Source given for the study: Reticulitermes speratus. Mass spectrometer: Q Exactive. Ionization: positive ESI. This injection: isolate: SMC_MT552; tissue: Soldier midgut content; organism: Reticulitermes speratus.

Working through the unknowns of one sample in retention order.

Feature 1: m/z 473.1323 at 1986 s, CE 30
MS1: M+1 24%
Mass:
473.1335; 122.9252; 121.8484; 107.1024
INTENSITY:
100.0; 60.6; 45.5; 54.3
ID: Tentative composition C21H26KN2O8+. Another ion of the same compound would help confirm this. Some main peaks are unassigned, so the spectrum may be mixed.

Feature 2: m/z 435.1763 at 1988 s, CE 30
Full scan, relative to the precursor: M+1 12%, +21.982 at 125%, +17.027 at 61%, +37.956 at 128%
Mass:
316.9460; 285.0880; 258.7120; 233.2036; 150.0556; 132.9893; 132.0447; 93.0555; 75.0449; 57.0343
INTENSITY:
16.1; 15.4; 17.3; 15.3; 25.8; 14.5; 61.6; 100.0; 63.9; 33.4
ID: Tentative composition C21H27N2O8+. (p = 0.63).
Candidates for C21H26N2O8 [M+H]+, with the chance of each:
  O=C(Nc1ccc(Cc2ccc(NC(=O)OCC(O)CO)cc2)cc1)OCC(O)CO (in silico) (18%)
  not listed (82%)

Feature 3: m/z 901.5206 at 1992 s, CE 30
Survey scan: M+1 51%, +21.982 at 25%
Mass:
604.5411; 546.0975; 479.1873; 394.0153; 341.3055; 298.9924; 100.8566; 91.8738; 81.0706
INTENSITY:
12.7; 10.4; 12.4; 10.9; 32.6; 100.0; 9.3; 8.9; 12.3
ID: The ion is C45H83KO13P+. Another ion of the same compound would help confirm this.

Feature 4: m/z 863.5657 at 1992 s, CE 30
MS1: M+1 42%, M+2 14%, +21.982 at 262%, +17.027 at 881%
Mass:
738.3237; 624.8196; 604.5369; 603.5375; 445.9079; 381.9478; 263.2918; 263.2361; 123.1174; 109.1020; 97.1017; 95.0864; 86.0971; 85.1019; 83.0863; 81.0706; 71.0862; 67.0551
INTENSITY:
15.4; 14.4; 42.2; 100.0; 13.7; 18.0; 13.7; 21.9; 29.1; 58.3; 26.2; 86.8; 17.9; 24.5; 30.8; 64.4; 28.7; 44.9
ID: Unassigned.

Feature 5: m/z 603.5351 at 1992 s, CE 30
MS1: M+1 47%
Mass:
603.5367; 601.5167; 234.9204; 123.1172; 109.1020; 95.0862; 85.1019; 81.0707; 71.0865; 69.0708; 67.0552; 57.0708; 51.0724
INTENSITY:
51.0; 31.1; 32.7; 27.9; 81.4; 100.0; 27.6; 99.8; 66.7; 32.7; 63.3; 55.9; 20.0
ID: Tentative composition C39H71O4+.

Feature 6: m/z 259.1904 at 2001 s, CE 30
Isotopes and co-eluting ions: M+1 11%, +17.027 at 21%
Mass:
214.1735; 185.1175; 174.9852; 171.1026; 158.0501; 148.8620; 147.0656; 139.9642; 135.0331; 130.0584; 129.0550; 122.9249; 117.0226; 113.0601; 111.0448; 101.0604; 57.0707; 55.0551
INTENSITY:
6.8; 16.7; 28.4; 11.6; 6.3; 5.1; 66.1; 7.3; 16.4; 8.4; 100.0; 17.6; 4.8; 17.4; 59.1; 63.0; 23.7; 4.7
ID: [M+H]+ of C14H26O4; best candidate, uncertain: dibutyladipate, CCCCOC(=O)CCCCC(=O)OCCCC. Class: Fatty Acyls. (p = 0.55).
Candidates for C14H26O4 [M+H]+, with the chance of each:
  dibutyladipate, CCCCOC(=O)CCCCC(=O)OCCCC (55%)
  Diisobutyl adipate, CC(C)COC(=O)CCCCC(=O)OCC(C)C (19%)
  not listed (26%)

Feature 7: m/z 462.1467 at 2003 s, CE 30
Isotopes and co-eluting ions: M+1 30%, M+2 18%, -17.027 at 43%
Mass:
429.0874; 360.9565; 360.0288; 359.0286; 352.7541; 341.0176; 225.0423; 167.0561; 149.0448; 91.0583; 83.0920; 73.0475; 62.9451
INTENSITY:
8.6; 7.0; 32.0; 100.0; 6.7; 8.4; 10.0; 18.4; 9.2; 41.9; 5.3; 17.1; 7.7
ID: Likely siloxane background ion. (p = 0.95)

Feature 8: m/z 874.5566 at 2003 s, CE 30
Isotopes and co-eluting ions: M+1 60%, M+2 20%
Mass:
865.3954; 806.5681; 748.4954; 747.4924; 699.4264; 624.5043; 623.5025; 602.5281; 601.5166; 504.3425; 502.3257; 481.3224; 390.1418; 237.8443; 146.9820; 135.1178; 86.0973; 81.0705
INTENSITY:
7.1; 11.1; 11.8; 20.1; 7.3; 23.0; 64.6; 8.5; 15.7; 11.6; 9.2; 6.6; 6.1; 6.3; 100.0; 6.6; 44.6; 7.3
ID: Unknown.

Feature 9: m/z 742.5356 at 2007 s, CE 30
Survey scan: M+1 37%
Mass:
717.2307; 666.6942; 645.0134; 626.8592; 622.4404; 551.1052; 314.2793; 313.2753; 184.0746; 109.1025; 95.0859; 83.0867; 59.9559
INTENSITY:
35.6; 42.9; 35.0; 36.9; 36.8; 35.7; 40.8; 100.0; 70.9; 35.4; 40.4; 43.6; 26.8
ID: The ion is C39H78NNaO8P+. Another ion of the same compound would help confirm this.

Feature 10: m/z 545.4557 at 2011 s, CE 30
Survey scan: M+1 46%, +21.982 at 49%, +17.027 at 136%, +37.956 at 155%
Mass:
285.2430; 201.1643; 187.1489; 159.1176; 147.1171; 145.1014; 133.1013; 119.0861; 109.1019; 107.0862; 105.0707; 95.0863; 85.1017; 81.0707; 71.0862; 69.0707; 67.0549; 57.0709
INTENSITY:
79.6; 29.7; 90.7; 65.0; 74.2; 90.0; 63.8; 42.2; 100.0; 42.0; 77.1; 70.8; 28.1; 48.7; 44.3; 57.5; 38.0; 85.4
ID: Tentative formulas, best first: C35H61O4+ (score 0.80, explains 74%). If right, neutral C35H60O4, [M+H]+.

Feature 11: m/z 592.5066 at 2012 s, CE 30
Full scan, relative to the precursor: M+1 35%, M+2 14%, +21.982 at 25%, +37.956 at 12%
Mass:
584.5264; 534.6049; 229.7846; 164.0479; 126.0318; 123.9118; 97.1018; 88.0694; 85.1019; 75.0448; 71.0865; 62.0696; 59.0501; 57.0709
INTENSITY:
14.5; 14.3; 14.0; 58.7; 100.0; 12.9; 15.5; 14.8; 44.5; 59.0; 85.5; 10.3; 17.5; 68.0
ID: Unknown.

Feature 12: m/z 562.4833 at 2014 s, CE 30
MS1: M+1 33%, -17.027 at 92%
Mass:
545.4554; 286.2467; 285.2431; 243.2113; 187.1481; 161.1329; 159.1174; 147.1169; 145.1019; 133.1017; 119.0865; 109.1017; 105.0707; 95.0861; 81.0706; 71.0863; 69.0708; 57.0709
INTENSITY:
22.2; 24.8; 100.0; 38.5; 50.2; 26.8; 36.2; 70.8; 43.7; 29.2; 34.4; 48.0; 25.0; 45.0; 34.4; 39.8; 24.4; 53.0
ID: Tentative composition C35H64NO4+.

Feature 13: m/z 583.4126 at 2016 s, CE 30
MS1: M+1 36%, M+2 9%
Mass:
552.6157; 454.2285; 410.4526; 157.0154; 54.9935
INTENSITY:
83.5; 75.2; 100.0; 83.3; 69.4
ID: The ion is C35H60KO4+. Another ion of the same compound would help confirm this. Some main peaks are unassigned, so the spectrum may be mixed.

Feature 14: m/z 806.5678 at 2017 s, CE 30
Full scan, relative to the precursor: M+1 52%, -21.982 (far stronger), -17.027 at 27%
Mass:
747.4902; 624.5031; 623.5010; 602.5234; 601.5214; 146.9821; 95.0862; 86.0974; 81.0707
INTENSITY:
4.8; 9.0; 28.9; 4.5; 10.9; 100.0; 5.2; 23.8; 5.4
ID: C44H82NNaO8P+; most likely C44H82NO8P as [M+Na]+. No structure assigned. Class: Glycerophospholipids. (p = 0.81)

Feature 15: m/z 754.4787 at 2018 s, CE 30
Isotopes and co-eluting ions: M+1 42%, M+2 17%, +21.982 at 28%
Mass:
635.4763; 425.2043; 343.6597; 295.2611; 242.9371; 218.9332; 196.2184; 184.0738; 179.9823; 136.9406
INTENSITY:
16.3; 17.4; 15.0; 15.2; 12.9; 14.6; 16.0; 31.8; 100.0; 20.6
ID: Likely the lipid PE 34:2 (C39H74NO8P, [M+K]+). Another ion of the same compound would help confirm this. (p = 0.85)
